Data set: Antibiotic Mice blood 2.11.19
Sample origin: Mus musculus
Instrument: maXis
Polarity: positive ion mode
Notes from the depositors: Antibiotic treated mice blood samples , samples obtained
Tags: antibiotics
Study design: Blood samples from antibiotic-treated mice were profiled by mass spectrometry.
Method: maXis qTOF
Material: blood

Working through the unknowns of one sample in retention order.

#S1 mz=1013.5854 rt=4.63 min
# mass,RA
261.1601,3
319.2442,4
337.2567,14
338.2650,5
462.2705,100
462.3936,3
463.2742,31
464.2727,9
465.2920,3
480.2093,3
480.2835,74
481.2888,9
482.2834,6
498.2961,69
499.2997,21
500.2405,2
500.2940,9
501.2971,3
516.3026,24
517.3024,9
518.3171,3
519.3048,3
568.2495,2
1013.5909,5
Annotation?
Tentative composition C52H89N2O13S2+. This ion alone may not settle the call. (p = 0.61).
Peak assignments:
  1013.5909 C52H89N2O13S2+ precursor
  500.2940 C36H38NO+
  482.2834 C36H36N+

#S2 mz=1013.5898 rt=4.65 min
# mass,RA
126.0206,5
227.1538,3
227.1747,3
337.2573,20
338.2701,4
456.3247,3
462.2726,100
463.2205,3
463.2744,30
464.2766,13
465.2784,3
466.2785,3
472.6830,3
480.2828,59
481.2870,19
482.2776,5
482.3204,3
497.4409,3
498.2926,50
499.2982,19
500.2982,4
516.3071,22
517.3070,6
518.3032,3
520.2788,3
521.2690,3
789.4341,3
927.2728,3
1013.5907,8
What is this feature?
Tentative composition C52H89N2O13S2+. This ion alone may not settle the call. (p = 0.73).
Peak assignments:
  1013.5907 C52H89N2O13S2+ precursor
  338.2701 C20H36NO3+

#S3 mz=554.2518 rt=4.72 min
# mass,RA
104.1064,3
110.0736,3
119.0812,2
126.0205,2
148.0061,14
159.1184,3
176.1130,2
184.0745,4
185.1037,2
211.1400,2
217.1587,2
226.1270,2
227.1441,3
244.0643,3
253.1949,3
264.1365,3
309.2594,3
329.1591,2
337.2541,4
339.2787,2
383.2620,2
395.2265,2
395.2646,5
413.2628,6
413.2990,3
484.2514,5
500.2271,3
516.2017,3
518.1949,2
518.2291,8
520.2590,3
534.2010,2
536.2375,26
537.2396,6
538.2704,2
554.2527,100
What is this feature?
Mass differences fit H2O to 536.2375, H2S to 520.2590, 2 H2O to 518.2291. Low-mass fragments fit 104.1064 C5H14NO+. No confident formula. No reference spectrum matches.

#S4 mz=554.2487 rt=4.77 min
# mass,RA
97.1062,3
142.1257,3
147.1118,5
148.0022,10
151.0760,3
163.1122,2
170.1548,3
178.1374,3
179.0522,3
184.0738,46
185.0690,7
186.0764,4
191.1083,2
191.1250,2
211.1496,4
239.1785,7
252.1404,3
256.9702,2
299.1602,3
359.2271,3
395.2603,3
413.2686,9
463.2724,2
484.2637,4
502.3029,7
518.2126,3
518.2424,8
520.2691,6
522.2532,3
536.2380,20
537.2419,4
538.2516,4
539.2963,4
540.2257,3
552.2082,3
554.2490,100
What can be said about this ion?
Mass differences fit H2O to 536.2380. Low-mass fragments fit 147.1118 C6H15N2O2+. No confident formula. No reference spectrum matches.

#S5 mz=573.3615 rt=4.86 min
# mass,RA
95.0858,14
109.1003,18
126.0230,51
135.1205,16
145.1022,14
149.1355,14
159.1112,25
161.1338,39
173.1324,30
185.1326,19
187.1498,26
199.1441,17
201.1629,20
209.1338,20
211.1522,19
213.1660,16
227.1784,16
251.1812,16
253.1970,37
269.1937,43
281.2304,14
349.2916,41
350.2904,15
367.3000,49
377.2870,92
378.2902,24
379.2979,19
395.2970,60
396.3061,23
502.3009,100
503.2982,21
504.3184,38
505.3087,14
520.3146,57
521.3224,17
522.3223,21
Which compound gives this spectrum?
C29H53N2O7S+; most likely C29H49NO7S as [M+NH4]+. No structure assigned. Class: Steroids and steroid derivatives. (p = 0.88).
Peak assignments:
  521.3224 C25H49N2O7S+ (loss of C4H4)
  505.3087 C28H45N2O4S+ (loss of CH8O3)
  503.2982 C28H43N2O4S+ (loss of CH10O3)
  502.3009 C29H44NO4S+ (loss of H9NO3)
  367.3000 C26H39O+
  281.2304 C18H33S+
  269.1937 C16H29OS+
  227.1784 C17H23+
  213.1660 C13H25S+
  211.1522 C13H23S+
  209.1338 C16H17+
  201.1629 C15H21+
  199.1441 C10H19N2O2+
  187.1498 C14H19+
  185.1326 C14H17+
  173.1324 C13H17+
  161.1338 C12H17+
  145.1022 C11H13+
  126.0230 C2H8NO3S+
  109.1003 C8H13+
  95.0858 C7H11+

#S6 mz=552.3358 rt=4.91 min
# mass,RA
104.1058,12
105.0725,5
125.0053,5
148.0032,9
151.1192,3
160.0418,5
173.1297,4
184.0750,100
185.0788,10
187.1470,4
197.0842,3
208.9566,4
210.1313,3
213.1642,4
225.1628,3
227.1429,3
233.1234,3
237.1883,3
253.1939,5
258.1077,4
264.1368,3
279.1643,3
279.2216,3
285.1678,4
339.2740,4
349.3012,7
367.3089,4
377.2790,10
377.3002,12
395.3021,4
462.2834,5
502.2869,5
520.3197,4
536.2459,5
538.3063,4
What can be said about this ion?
Tentatively the lipid LPC 18:2;O2 (C26H50NO9P, [M+H]+). This scan alone may not settle the call. (p = 0.67).
Peak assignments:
  377.2790 C20H42O4P+
  285.1678 C15H25O5+
  213.1642 C16H21+
  187.1470 C14H19+
  104.1058 C5H14NO+

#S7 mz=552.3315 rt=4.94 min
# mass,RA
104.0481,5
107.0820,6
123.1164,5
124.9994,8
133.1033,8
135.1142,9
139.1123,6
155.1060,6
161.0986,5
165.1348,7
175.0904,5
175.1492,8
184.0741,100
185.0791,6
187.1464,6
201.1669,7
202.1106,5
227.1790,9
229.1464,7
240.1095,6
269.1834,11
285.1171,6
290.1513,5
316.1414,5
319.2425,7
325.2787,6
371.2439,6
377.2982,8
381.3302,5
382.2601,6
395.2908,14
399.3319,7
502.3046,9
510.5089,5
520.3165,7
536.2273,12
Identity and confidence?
Tentative composition C26H51NO9P+. (p = 0.71).
Peak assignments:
  395.2908 C20H44O5P+
  382.2601 C21H36NO5+
  371.2439 C20H35O6+
  319.2425 C17H36O3P+
  290.1513 C13H25NO4P+
  227.1790 C17H23+
  175.1492 C13H19+
  155.1060 C9H15O2+
  139.1123 C9H15O+
  124.9994 C2H6O4P+
  123.1164 C9H15+

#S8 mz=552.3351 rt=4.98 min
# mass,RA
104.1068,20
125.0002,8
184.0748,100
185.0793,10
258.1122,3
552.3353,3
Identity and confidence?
Tentatively the lipid LPC 18:2;O2 (C26H50NO9P, [M+H]+). (p = 0.88).
Peak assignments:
  552.3353 C26H51NO9P+ precursor
  125.0002 C2H6O4P+
  104.1068 C5H14NO+
